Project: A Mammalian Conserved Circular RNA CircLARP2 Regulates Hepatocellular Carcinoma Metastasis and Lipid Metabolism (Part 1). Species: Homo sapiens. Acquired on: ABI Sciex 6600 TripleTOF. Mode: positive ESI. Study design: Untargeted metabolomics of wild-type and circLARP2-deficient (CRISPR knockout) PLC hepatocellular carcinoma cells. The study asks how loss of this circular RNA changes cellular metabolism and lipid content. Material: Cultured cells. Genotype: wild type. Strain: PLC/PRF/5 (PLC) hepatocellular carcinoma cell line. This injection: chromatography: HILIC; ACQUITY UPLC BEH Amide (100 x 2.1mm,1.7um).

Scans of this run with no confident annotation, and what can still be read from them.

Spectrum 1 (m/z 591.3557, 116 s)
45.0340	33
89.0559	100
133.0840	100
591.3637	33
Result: Tentative composition C26H55O14+. This scan alone may not settle the call.

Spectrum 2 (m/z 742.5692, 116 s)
86.0985	3
146.9865	3
184.0720	100	C5H15NO4P+
502.3260	3
601.5185	26	C39H69O4+ loss of C3H12NO3P
682.4908	3
683.4052	6
683.4346	9
683.4567	6
683.4713	6
683.4897	6
740.2573	3
Result: Ion C42H81NO7P+, likely [M+H]+ of C42H80NO7P; structure open. Likely class: Glycerophospholipids.

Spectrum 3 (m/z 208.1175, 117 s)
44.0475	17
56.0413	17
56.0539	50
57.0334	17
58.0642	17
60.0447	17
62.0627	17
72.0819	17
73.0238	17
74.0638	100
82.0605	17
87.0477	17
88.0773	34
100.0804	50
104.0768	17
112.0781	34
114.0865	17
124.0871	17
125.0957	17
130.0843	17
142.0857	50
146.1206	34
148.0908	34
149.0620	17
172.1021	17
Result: Tentative composition C8H18NO5+. Much of the strong signal is not assigned to this ion.

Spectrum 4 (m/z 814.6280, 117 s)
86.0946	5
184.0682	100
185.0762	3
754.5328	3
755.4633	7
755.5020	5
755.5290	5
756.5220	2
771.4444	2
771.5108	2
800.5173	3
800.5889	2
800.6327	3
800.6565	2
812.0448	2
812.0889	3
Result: Tentative composition C46H89NO8P+. This scan alone may not settle the call.

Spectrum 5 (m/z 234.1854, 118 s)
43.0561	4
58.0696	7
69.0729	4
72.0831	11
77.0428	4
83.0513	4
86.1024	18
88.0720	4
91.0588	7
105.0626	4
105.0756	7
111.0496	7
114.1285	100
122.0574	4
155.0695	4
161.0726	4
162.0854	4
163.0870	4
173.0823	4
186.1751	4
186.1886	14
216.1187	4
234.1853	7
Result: Low-mass fragments fit 114.1285 C7H16N+. Tentative formulas, best first: C15H24NO+, score 0.13.

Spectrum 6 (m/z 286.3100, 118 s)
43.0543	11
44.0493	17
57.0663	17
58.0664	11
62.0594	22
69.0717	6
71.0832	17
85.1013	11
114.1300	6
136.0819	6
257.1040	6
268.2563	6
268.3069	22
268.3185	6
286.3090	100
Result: Ion C18H40NO+, likely [M+H]+ of C18H39NO; structure open.

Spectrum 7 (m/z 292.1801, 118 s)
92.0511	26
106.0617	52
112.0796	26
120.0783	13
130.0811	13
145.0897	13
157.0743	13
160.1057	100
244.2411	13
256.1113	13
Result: Ion formula C19H22N3+; adduct and structure open. This scan alone may not settle the call. Much of the strong signal is not assigned to this ion.

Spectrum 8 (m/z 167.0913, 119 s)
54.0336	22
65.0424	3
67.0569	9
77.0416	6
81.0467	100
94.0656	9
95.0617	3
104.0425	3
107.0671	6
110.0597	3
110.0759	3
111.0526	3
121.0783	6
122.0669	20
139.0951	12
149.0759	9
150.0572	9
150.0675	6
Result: Tentative composition C7H11N4O+. This scan alone may not settle the call. Much of the strong signal is not assigned to this ion.

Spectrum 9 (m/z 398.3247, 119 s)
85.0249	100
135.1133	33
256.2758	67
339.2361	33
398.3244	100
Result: Tentative composition C23H44NO4+.

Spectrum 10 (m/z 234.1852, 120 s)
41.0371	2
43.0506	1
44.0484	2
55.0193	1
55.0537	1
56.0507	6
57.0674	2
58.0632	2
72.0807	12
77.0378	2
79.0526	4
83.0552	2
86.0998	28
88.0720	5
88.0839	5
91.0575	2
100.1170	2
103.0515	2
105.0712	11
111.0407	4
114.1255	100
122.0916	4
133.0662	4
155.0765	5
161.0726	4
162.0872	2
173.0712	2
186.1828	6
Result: Tentative composition C15H24NO+. The call may need more than this one scan. Much of the strong signal is not assigned to this ion.

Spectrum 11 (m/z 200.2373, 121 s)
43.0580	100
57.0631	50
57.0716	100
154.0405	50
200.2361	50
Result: Tentative composition C13H30N+. Much of the strong signal is not assigned to this ion.

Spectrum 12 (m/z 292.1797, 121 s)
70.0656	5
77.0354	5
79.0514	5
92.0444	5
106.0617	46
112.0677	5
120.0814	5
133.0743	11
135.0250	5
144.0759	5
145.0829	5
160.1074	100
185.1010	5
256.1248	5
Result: Tentative composition C19H22N3+. This scan alone may not settle the call. Much of the strong signal is not assigned to this ion.

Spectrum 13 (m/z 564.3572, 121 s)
45.0322	13	C2H5O+
73.0683	3
87.0424	10
89.0559	91
131.0686	7
131.0815	7
133.0856	100	C6H13O3+
151.0916	3
161.1083	3
175.1014	7
177.1117	96	C8H17O4+
219.1141	3
221.1344	17
223.1534	3
239.1487	3
265.1605	7	C19H21O+
265.1811	3
283.1671	7	C19H23O2+
309.1897	7	C14H29O7+
353.2054	3
353.2265	3
397.2617	3
441.2639	7
459.2912	7
503.3153	7
547.2809	7
547.3302	44	C24H51O13+ loss of NH3
547.3631	10
Result: [M+NH4]+ of C24H50O13; best candidate, uncertain: dodecaethylene glycol, OCCOCCOCCOCCOCCOCCOCCOCCOCCOCCOCCOCCO. Likely class: Organooxygen compounds.
Possible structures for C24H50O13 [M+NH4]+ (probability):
- dodecaethylene glycol, OCCOCCOCCOCCOCCOCCOCCOCCOCCOCCOCCOCCO (0.67)
- something else (0.33)

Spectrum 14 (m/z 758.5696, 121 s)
86.0972	1
184.0720	66	C5H15NO4P+
756.2128	1
758.5718	100	C42H81NO8P+ (precursor)
Result: Ion C42H81NO8P+, likely [M+H]+ of C42H80NO8P; structure open. Likely class: Glycerophospholipids.

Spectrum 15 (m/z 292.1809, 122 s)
57.0706	2
70.0691	2
77.0342	5
79.0539	5	C6H7+
79.0589	2
85.0248	2
92.0458	2
106.0646	39	C7H8N+ loss of C12H14N2
107.0714	2
112.0767	5
118.0559	2
120.0784	5
120.0876	2
128.0648	2
130.0571	2
130.0795	5
130.0891	9
132.0777	2
133.0776	5
142.0858	2
144.0860	7
144.0928	2
145.0846	5
158.0957	5	C11H12N+ loss of C8H10N2
160.1110	100	C11H14N+ loss of C8H8N2
256.1204	5
274.1179	5
277.1414	5
Result: [M]+ of C19H22N3; best candidate, uncertain: CN(N=CC1=[N+](C)c2ccccc2C1(C)C)c1ccccc1. This scan alone may not settle the call.
Possible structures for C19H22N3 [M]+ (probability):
- CN(N=CC1=[N+](C)c2ccccc2C1(C)C)c1ccccc1 (0.59)
- something else (0.41)

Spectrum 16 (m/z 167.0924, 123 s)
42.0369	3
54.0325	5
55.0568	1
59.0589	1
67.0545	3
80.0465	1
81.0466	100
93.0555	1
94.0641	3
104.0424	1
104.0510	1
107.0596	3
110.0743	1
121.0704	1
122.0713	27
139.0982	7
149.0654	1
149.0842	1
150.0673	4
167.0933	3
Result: Tentative composition C7H11N4O+. This scan alone may not settle the call. Much of the strong signal is not assigned to this ion.

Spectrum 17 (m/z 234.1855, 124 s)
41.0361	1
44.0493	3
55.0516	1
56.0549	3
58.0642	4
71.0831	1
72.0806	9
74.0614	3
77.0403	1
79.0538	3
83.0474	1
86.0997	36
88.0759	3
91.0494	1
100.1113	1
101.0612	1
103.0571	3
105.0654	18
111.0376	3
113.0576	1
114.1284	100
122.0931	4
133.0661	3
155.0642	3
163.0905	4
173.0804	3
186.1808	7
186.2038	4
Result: Low-mass fragments fit 114.1284 C7H16N+, 72.0806 C4H10N+.

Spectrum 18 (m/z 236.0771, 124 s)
72.0806	12
87.0385	6
103.0486	12
104.0553	6
105.0669	6
107.0494	6
114.1269	6
115.1335	12
116.1292	6
120.0398	6
122.0543	6
139.0485	6
147.0461	6
149.0396	6
152.0482	6
162.0567	6
164.0556	12	C6H6N5O+ loss of C3H4O2
164.0718	6
165.0651	100	C8H9N2O2+ loss of CHN3O
166.0722	12	C6H8N5O+ loss of C3H2O2
193.0576	6
Result: Tentative composition C9H10N5O3+. The call may need more than this one scan. The spectrum may be mixed.
Possible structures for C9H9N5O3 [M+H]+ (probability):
- 2-amino-6-(1-hydroxy-2-oxopropyl)-3H-pteridin-4-one, CC(=O)C(O)c1cnc2nc(N)[nH]c(=O)c2n1 (0.18)
- something else (0.82)

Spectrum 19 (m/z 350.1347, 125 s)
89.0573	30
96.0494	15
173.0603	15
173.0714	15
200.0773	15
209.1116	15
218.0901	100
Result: Tentative formulas, best first: C16H20N3O6+, score 0.33.
